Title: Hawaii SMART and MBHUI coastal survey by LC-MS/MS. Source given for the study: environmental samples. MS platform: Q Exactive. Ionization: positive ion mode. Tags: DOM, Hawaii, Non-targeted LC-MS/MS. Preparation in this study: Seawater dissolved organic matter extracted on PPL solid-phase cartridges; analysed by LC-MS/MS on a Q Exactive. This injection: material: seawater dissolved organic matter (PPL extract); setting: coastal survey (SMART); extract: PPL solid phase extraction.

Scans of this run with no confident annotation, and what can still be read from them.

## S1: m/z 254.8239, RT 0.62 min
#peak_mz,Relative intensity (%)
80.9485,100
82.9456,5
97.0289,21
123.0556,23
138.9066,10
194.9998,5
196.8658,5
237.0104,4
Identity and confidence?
Probably not a sample metabolite as such: salt cluster ion, Cl4Na5+.

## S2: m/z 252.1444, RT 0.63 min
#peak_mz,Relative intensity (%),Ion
104.1075,100,C5H14NO+ loss of C5H8O5
132.1021,17,C6H14NO2+ loss of C4H8O4
252.1442,96,precursor
Best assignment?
C10H22NO6+; most likely C10H22NO6 as [M]+. No structure assigned.
Candidates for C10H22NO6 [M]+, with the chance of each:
C[N+](C)(C)CCOC(=O)C(O)C(O)C(O)CO (in silico) (0.20)
something else (0.80)

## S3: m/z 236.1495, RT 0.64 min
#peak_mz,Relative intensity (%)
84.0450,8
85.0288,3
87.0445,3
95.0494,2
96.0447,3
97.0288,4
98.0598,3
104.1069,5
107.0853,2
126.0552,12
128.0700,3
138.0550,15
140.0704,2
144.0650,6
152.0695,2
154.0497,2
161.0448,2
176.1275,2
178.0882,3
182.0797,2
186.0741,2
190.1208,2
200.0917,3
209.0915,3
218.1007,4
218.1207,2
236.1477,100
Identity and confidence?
Precursor loses C5H8O4 to 104.1069. Low-mass fragments fit 104.1069 C5H14NO+, 87.0445 C4H7O2+. Often a marker: 104.1069 (choline); isomers are possible.

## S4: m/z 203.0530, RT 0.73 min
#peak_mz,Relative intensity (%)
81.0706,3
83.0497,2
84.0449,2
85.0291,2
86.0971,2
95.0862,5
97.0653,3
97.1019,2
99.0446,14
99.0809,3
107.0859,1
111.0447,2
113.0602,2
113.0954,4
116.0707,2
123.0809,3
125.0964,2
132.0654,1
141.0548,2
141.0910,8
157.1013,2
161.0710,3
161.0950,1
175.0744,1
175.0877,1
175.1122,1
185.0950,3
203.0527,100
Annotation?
Low-mass fragments fit 84.0449 C4H6NO+.

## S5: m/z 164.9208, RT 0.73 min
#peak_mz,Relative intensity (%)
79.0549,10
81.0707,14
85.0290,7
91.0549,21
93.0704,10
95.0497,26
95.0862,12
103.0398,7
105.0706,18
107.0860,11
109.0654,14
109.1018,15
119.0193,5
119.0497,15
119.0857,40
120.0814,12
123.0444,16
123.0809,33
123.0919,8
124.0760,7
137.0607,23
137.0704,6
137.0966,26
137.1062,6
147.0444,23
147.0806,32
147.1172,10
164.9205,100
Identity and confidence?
Unassigned.

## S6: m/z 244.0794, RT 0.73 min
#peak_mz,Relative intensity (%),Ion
81.0703,1,C6H9+ loss of C2H6NNaO6
83.0499,1,C5H7O+ loss of C3H8NNaO5
84.0449,2,C4H6NO+ loss of C4H9NaO5
86.0607,1,C4H8NO+ loss of C4H7NaO5
86.0967,1,C5H12N+ loss of C3H3NaO6
95.0862,1,C7H11+ loss of CH4NNaO6
100.0761,3,C5H10NO+ loss of C3H5NaO5
100.1125,1,
107.0857,1,C8H11+ loss of H4NNaO6
112.0503,1,
114.0917,1,C6H12NO+ loss of C2H3NaO5
116.0704,1,C5H10NO2+ loss of C3H5NaO4
128.0710,2,C6H10NO2+ loss of C2H5NaO4
128.1068,2,
140.0700,1,C7H10NO2+ loss of CH5NaO4
143.0316,1,C4H8NaO4+ loss of C4H7NO2
184.1330,3,
198.0762,1,
198.1492,1,
203.0527,20,C6H12NaO6+ loss of C2H3N
208.0968,3,
208.1334,2,
212.0523,1,
226.0684,14,C8H13NNaO5+ loss of H2O
226.1077,3,
226.1441,3,
226.1798,4,
244.0789,100,precursor
Identity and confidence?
C8H15NNaO6+; most likely C8H15NO6 as [M+Na]+. No structure assigned.

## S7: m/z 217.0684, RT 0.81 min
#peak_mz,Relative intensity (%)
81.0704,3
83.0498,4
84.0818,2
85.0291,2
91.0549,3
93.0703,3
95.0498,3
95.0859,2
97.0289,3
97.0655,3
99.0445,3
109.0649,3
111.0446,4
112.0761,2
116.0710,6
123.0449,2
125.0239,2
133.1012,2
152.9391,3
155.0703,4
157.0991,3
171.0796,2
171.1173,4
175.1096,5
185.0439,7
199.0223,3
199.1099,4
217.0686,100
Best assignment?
Low-mass fragments fit 112.0761 C6H10NO+, 93.0703 C7H9+, 91.0549 C7H7+. Often a marker: 91.0549 (benzyl or tropylium); isomers are possible.

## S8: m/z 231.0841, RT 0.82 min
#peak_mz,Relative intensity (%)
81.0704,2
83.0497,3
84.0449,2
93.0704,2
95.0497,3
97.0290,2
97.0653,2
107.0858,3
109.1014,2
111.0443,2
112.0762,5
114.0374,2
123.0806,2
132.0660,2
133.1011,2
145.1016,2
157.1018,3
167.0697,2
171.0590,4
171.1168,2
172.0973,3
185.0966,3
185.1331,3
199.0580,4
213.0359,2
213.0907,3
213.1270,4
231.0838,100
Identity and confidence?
Tentative composition C8H16NaO6+. This scan alone may not settle the call.

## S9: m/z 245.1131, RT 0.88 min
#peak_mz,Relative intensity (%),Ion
81.0704,1,C6H9+ loss of C4H8N2O5
137.0714,2,C7H9N2O+ loss of C3H8O4
149.0599,2,C9H9O2+ loss of CH8N2O3
150.0789,1,
151.0865,2,C8H11N2O+ loss of C2H6O4
167.0705,1,C9H11O3+ loss of CH6N2O2
184.0846,2,
185.0953,1,
186.1001,23,
197.0924,1,C9H13N2O3+ loss of CH4O2
199.1092,2,
209.0926,4,C10H13N2O3+ loss of 2 H2O
227.1046,2,
230.0899,14,C9H14N2O5+•
245.1134,100,precursor
What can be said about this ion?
[M+H]+ of C10H16N2O5, probably Palythine, COC1=C(NCC(=O)O)CC(O)(CO)CC1=N.
Candidates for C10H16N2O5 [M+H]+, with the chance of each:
Palythine, COC1=C(NCC(=O)O)CC(O)(CO)CC1=N (0.77)
something else (0.23)

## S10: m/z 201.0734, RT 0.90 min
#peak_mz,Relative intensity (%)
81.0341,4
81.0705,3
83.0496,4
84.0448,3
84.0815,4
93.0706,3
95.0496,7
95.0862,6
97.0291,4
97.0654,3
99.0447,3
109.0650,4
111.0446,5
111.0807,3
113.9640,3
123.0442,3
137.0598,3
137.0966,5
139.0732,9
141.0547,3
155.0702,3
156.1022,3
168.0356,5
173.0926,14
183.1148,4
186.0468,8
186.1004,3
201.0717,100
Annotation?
Low-mass fragments fit 84.0448 C4H6NO+. Often a marker: 84.0448 (glutamate or glutamine fragment); isomers are possible.

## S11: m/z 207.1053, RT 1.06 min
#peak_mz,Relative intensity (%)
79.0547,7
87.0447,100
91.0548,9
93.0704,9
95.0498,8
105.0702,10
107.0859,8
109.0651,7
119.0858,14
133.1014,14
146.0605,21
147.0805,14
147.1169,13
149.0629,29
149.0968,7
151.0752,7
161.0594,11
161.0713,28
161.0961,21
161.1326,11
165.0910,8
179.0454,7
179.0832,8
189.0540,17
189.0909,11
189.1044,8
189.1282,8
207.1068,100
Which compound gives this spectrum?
Ranked ion formulas (unconfirmed): C9H19O3S+, score 0.62. Top candidate: [M+H]+ of C9H18O3S. If C9H19O3S+: main product ions: 149.0629 C6H13O2S+, 119.0858 C9H11+, 109.0651 C7H9O+, 107.0859 C8H11+, 105.0702 C8H9+, 95.0498 C6H7O+, 93.0704 C7H9+, 91.0548 C7H7+, 87.0447 C4H7O2+, 79.0547 C6H7+.

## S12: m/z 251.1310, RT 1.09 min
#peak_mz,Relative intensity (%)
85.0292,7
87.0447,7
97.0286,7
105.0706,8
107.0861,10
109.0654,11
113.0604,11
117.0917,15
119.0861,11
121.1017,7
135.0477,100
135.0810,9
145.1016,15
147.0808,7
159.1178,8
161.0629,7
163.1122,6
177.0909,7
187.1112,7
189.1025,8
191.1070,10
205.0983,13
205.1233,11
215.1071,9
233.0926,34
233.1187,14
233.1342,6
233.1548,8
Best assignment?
Low-mass fragments fit 145.1016 C11H13+, 121.1017 C9H13+, 119.0861 C9H11+, 117.0917 C6H13O2+, 107.0861 C8H11+, 105.0706 C8H9+, 87.0447 C4H7O2+.

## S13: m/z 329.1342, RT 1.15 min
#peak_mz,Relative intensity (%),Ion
98.0606,4,C5H8NO+
98.9847,19,
99.0446,4,C5H7O2+
126.0555,4,C6H8NO2+
133.0654,3,C9H9O+ loss of C5H12N2O6
135.0451,4,C8H7O2+ loss of C6H14N2O5
140.0711,5,C7H10NO2+ loss of C7H11NO5
142.0866,9,C7H12NO2+ loss of C7H9NO5
147.0807,4,C10H11O+ loss of C4H10N2O6
158.0806,5,C7H12NO3+ loss of C7H9NO4
161.0962,4,C11H13O+ loss of C3H8N2O6
166.0859,4,C9H12NO2+ loss of C5H9NO5
177.0545,4,C10H9O3+ loss of C4H12N2O4
203.0696,4,
205.0507,4,C11H9O4+ loss of C3H12N2O3
239.0563,4,C11H11O6+ loss of C3H10N2O
247.0598,4,C13H11O5+ loss of CH10N2O2
251.1058,5,
253.1200,4,
265.1178,12,
283.0936,5,C12H15N2O6+ loss of C2H6O
283.1291,6,C13H19N2O5+ loss of CH2O2
306.1319,10,
307.1204,17,
311.0779,4,
311.1230,6,
311.1627,6,
329.1349,100,precursor
What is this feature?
Tentative composition C14H21N2O7+. This scan alone may not settle the call.
Candidates, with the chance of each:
CC=C(N=C1CC(O)(CO)CC(NCC(=O)O)=C1OC)C(=O)O as [M+H]+ (0.14)
CC=C(NC1=C(OC)C(=NCC(=O)O)CC(O)(CO)C1)C(=O)O as [M+H]+ (0.11)
COC1=C(NC(C(=O)O)C(C)O)CC(CO)=CC1=NCC(=O)O as [M+H]+ (0.04)
Porphyra-334, COC1=C(NC(C(=O)O)C(C)O)CC(O)(CO)CC1=NCC(=O)O as [M+H-H2O]+ (0.04)
something else (0.67)

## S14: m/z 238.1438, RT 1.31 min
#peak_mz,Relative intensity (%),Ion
91.0548,2,C7H7+ loss of C6H13NO3
105.0702,1,C8H9+ loss of C5H11NO3
107.0860,10,C8H11+ loss of C5H9NO3
109.0653,1,C7H9O+ loss of C6H11NO2
114.0554,3,C5H8NO2+ loss of C8H12O
119.0497,1,C8H7O+ loss of C5H13NO2
124.0396,1,C6H6NO2+ loss of C7H14O
132.0657,5,C5H10NO3+ loss of C8H10
136.1124,1,C9H14N+ loss of C4H6O3
137.0599,4,C8H9O2+ loss of C5H11NO
138.0549,1,C7H8NO2+ loss of C6H12O
138.0912,1,C8H12NO+ loss of C5H8O2
146.0966,1,C10H12N+ loss of C3H8O3
147.0444,1,
164.0710,1,C9H10NO2+ loss of C4H10O
174.0905,1,
176.1072,1,C11H14NO+ loss of C2H6O2
178.0861,1,C10H12NO2+ loss of C3H8O
179.0699,2,C10H11O3+ loss of C3H9N
192.0652,1,
192.1017,2,C11H14NO2+ loss of C2H6O
194.1177,2,C11H16NO2+ loss of C2H4O
210.1481,2,
220.0247,1,
220.0627,1,
220.0966,5,
220.1312,2,
238.1439,100,precursor
Best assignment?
Tentative composition C13H20NO3+.

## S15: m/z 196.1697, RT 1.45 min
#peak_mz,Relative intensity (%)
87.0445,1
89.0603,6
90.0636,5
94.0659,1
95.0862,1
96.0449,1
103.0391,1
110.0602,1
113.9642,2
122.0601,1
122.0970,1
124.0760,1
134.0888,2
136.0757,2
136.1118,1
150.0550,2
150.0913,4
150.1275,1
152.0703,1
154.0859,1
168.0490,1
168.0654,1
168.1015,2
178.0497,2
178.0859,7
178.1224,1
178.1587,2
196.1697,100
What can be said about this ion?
Tentative composition C12H22NO+. This spectrum alone may not be enough to confirm it.
